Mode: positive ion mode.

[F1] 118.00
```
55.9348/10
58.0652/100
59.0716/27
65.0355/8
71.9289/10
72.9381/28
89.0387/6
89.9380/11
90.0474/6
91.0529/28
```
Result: Reads as inorganic or metal-containing ion. This scan alone may not settle the call. RT 3.0 min.

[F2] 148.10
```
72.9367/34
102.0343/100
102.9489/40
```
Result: Reads as inorganic or metal-containing ion. This scan alone may not settle the call. RT 3.1 min.

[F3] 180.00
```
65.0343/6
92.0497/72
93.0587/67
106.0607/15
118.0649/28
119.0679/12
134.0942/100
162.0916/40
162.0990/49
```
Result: Reads as inorganic or metal-containing ion. This scan alone may not settle the call. RT 2.8 min.

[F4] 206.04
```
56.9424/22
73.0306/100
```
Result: Reads as siloxane background ion. This scan alone may not settle the call. RT 3.1 min.

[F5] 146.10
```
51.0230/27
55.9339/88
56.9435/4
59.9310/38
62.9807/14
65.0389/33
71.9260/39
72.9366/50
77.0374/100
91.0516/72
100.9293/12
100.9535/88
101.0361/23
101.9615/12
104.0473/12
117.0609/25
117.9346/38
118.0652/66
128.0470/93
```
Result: Reads as inorganic or metal-containing ion. This scan alone may not settle the call. RT 2.8 min.

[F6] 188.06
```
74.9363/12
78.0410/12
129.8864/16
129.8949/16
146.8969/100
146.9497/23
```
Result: Reads as inorganic or metal-containing ion. RT 3.0 min.

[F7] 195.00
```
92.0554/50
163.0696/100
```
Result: Reads as inorganic or metal-containing ion. This scan alone may not settle the call. RT 3.0 min.

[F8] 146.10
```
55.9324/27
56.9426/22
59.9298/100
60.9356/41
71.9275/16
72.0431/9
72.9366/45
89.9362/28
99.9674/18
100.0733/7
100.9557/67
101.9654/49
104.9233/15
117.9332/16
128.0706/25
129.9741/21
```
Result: Reads as inorganic or metal-containing ion. RT 3.1 min.

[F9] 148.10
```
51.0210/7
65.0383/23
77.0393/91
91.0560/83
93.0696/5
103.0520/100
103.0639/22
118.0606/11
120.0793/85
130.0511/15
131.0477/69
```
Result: Reads as inorganic or metal-containing ion. This scan alone may not settle the call. RT 2.9 min.

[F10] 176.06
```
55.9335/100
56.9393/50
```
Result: Reads as inorganic or metal-containing ion. This scan alone may not settle the call. RT 3.0 min.

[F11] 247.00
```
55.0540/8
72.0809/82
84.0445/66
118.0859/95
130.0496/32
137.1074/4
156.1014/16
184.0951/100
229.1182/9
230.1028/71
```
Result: Reads as inorganic or metal-containing ion. This scan alone may not settle the call. RT 2.9 min.

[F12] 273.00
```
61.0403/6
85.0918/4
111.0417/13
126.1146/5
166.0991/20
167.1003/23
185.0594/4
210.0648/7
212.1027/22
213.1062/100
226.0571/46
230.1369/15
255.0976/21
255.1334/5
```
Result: Reads as inorganic or metal-containing ion. This scan alone may not settle the call. RT 2.9 min.

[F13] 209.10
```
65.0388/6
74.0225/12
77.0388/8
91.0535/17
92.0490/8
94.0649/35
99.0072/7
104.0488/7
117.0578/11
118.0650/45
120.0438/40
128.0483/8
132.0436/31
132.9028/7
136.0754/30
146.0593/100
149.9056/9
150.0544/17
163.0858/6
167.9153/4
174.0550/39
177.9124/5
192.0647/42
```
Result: Reads as inorganic or metal-containing ion. This scan alone may not settle the call. RT 2.8 min.

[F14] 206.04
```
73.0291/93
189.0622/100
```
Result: Reads as inorganic or metal-containing ion. This scan alone may not settle the call. RT 3.0 min.

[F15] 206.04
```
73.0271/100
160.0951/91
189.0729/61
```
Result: Reads as siloxane background ion. This scan alone may not settle the call. The spectrum may be mixed. RT 3.1 min.

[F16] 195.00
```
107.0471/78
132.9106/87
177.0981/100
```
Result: Reads as inorganic or metal-containing ion. This scan alone may not settle the call. RT 3.1 min.

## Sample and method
Organism or sample type: Mus musculus
Instrument: ABI Sciex 5600 TripleTOF
Study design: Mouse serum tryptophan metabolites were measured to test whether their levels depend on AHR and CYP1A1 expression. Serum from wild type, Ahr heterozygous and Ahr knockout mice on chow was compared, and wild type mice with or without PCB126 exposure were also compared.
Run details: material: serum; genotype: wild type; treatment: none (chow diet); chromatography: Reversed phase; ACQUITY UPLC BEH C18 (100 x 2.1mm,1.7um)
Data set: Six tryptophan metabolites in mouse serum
